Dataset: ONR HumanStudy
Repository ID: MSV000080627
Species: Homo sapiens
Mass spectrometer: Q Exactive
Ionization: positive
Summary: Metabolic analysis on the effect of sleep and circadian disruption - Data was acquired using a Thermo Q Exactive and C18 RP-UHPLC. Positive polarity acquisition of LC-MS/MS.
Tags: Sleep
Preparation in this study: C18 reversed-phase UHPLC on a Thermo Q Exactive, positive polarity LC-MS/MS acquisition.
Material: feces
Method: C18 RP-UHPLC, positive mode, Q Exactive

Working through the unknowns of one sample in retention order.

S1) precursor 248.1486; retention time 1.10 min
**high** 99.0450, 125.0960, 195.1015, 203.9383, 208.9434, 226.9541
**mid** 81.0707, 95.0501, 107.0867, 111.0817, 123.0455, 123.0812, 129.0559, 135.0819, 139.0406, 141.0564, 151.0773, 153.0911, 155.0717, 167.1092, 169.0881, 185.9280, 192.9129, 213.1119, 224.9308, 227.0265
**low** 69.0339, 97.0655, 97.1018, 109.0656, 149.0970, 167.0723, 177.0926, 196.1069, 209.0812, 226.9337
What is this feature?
C11H22NO5+; most likely C11H18O5 as [M+NH4]+. No structure assigned. Much of the strong signal is not assigned to this ion.

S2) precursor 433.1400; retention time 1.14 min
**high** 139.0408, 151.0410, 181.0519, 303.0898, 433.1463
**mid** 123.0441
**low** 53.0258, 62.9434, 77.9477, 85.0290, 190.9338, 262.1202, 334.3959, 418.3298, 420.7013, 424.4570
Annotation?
Small ions: 85.0290 C4H5O2+. Candidate ion formulas, none certain: C24H21N2O6+ (score 0.09, explains 67%). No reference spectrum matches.

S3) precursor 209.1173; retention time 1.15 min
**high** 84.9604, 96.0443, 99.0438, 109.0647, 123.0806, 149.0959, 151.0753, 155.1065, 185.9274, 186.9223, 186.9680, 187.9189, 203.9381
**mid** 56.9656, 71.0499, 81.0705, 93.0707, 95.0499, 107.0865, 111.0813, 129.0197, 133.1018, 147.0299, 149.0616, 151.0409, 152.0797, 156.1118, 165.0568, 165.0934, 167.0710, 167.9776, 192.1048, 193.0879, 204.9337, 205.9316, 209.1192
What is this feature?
The ion is C12H17O3+. This scan alone may not settle the call.

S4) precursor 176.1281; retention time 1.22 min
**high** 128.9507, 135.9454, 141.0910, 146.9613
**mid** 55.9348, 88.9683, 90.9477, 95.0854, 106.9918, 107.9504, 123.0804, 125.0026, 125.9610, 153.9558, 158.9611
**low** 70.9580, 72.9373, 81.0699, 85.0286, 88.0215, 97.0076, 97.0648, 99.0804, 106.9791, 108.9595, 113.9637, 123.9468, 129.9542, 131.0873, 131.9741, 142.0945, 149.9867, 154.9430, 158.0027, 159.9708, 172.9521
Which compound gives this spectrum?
C8H18NO3+; most likely C8H14O3 as [M+NH4]+. No structure assigned. Much of the strong signal is not assigned to this ion.

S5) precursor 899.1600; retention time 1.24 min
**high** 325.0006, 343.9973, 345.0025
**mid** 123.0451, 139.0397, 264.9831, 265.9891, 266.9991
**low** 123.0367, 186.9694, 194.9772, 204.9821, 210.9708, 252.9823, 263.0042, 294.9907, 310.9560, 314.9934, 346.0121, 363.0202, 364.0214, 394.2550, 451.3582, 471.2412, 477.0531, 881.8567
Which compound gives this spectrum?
Small ions: 139.0397 C7H7O3+, 123.0451 C7H7O2+. No formula scored well. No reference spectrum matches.

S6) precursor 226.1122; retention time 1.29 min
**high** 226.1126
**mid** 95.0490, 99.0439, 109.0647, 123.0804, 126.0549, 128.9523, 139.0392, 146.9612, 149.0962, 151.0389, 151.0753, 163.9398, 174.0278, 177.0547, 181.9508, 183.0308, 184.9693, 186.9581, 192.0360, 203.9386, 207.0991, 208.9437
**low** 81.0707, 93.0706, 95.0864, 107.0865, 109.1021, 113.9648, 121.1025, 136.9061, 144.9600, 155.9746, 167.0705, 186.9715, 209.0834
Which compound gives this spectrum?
Small ions: 109.1021 C8H13+, 107.0865 C8H11+, 95.0864 C7H11+, 93.0706 C7H9+, 81.0707 C6H9+. No formula scored well. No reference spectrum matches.

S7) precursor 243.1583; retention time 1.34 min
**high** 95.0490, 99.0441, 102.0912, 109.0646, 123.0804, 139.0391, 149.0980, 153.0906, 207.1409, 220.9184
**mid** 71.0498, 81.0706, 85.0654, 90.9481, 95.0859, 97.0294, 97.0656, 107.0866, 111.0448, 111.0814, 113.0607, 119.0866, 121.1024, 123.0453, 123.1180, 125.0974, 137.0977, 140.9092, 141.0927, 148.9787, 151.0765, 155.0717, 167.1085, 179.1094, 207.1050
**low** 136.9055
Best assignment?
Small ions: 113.0607 C6H9O2+, 111.0814 C7H11O+, 111.0448 C6H7O2+, 107.0866 C8H11+, 97.0656 C6H9O+, 97.0294 C5H5O2+, 95.0859 C7H11+, 85.0654 C5H9O+, 81.0706 C6H9+, 71.0498 C4H7O+. No formula scored well. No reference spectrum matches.

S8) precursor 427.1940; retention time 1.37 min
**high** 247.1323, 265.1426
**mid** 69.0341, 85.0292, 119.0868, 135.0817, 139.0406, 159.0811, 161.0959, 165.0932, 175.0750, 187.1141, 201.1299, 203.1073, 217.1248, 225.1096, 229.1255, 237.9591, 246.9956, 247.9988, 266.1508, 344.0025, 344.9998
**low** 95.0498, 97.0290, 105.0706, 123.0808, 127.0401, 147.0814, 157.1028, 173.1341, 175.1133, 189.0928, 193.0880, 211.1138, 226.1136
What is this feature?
Best ion formula, uncertain: C21H31O9+. This ion alone may not settle the call.
Annotated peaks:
m/z 69.0341 C4H5O+
m/z 85.0292 C4H5O2+
m/z 95.0498 C6H7O+
m/z 97.0290 C5H5O2+
m/z 105.0706 C8H9+
m/z 127.0401 C6H7O3+
m/z 147.0814 C10H11O+
m/z 159.0811 C11H11O+
m/z 161.0959 C11H13O+
m/z 175.0750 C11H11O2+
m/z 203.1073 C13H15O2+
m/z 247.1323 C15H19O3+
m/z 265.1426 C15H21O4+
m/z 266.1508 C15H22O4+•

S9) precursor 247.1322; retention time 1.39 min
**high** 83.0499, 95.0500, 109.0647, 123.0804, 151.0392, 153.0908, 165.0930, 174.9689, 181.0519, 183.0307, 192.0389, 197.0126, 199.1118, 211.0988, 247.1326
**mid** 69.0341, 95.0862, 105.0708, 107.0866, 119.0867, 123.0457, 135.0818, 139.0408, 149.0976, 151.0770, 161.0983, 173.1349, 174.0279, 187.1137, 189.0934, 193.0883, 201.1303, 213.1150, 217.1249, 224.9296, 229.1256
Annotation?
The ion is C15H19O3+. This scan alone may not settle the call.

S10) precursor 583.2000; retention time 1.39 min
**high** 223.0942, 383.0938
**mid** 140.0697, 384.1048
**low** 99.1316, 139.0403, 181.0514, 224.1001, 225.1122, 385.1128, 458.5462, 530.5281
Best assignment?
C25H36NaO14+; most likely C25H36O14 as [M+Na]+. No structure assigned.
Annotated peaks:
m/z 223.0942 C10H16NaO4+
m/z 225.1122 C12H17O4+
m/z 383.0938 C15H20NaO10+

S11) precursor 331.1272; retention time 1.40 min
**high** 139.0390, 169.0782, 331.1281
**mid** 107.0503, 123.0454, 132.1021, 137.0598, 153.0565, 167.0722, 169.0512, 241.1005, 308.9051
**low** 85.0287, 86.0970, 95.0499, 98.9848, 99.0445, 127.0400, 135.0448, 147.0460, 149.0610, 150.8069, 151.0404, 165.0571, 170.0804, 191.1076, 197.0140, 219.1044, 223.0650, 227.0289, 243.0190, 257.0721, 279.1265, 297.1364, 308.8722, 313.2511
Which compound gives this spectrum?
Small ions: 107.0503 C7H7O+, 99.0445 C5H7O2+, 95.0499 C6H7O+, 86.0970 C5H12N+, 85.0287 C4H5O2+. Often a marker: 86.0970 (leucine or isoleucine immonium); isomers are possible. No formula scored well. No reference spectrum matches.

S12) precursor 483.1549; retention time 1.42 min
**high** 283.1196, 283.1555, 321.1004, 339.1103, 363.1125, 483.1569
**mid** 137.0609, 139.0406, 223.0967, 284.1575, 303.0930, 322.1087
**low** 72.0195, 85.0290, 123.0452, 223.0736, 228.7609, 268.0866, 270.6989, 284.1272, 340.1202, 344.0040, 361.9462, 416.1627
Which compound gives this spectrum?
Mass differences fit C6H10O5 to 321.1004, C6H12O6 to 303.0930. Small ions: 123.0452 C7H7O2+, 85.0290 C4H5O2+. No formula scored well. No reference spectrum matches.

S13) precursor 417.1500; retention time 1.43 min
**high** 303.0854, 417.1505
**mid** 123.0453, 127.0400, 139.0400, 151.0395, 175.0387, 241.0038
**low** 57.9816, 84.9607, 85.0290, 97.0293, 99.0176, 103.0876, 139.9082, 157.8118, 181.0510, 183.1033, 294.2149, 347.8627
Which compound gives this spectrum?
Small ions: 103.0876 C4H11N2O+, 97.0293 C5H5O2+, 85.0290 C4H5O2+. No formula scored well. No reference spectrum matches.

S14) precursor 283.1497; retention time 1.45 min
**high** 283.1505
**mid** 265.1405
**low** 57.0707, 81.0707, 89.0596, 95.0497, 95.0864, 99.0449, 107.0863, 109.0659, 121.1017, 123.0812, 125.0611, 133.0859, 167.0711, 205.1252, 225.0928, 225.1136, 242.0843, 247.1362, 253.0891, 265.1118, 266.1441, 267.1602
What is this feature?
Best ion formula, uncertain: C13H24NaO5+.
Annotated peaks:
m/z 57.0707 C4H9+
m/z 81.0707 C6H9+
m/z 89.0596 C4H9O2+
m/z 95.0497 C6H7O+
m/z 95.0864 C7H11+
m/z 99.0449 C5H7O2+
m/z 107.0863 C8H11+
m/z 109.0659 C7H9O+
m/z 133.0859 C6H13O3+
m/z 265.1405 C13H22NaO4+ (H2O lost)
m/z 283.1505 precursor

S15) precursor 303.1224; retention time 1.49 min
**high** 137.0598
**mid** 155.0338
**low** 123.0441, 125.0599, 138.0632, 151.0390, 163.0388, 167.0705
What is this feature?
C17H19O5+; most likely C17H18O5 as [M+H]+. No structure assigned. This scan alone may not settle the call.
Annotated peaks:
m/z 123.0441 C7H7O2+
m/z 137.0598 C8H9O2+
m/z 155.0338 C7H7O4+

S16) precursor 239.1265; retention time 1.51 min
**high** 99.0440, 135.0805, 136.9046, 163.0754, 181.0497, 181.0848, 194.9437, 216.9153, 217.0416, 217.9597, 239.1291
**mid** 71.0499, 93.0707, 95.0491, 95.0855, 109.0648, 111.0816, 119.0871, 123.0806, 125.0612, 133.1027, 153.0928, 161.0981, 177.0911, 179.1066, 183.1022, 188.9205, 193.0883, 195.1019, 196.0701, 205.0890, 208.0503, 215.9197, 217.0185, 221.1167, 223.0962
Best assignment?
Best ion formula, uncertain: C13H19O4+. This spectrum alone may not be enough to confirm it.
